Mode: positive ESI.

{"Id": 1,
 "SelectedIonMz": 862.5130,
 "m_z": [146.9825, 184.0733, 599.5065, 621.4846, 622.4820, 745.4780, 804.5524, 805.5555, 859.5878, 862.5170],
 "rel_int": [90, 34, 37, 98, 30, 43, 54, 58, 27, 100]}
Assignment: Unassigned. RT 825 s.

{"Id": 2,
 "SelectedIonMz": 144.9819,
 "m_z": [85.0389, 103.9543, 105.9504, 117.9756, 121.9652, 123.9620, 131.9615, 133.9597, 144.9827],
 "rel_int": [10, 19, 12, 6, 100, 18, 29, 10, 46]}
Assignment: Reads as inorganic or metal-containing ion. Estimated probability 0.80. RT 828 s.

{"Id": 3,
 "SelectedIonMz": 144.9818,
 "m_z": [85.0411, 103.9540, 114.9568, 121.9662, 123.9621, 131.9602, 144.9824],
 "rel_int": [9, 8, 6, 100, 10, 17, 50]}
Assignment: Reads as inorganic or metal-containing ion. Estimated probability 0.80. RT 827 s.

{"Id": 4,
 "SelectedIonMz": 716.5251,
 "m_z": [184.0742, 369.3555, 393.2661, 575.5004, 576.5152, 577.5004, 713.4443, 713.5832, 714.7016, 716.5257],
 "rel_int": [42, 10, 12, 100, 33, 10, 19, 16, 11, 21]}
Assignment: Best ion formula, uncertain: C39H75NO8P+. Class: Glycerophospholipids. Estimated probability 0.83. RT 824 s.
Peaks: 716.5257 = C39H75NO8P+ (precursor); 575.5004 = C37H67O4+ loss of C2H8NO4P; 393.2661 = C26H35NO2+•; 184.0742 = C12H10NO+

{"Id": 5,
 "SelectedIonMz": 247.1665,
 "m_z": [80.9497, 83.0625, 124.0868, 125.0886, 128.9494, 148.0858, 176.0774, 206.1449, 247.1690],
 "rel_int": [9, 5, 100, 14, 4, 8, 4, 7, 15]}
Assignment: Ion formula C12H19N6+; adduct and structure open. This scan alone may not settle the call. Estimated probability 0.97. RT 826 s.
Peaks: 148.0858 = C8H10N3+ loss of C4H9N3; 124.0868 = C6H10N3+ loss of C6H9N3

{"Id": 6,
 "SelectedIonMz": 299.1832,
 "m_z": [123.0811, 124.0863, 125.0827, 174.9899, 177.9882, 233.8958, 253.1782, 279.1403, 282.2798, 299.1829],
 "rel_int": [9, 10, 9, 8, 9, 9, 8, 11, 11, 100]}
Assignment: Losses from the precursor: CH2O2 to 253.1782. Low-mass fragments fit 124.0863 C6H10N3+. RT 823 s.

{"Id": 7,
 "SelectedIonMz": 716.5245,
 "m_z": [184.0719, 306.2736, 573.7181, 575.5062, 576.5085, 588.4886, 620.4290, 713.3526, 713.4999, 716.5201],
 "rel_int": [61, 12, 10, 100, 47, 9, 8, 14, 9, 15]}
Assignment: Ion formula C39H75NO8P+; adduct and structure open. RT 825 s.

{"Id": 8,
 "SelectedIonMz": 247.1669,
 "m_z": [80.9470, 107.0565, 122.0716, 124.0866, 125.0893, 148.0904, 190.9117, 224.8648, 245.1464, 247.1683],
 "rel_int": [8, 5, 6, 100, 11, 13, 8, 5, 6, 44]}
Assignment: Best ion formula, uncertain: C12H19N6+. This scan alone may not settle the call. Estimated probability 0.90. RT 827 s.
Peaks: 247.1683 = C12H19N6+ (precursor); 124.0866 = C6H10N3+ loss of C6H9N3; 122.0716 = C6H8N3+ loss of C6H11N3

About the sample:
Sample origin: Homo sapiens
Instrument: maXis 4G
Preparation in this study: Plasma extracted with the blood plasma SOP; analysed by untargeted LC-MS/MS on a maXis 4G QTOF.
Material: blood plasma
Clinical group: liver cirrhosis
Project: Nobel twin study blood plasma
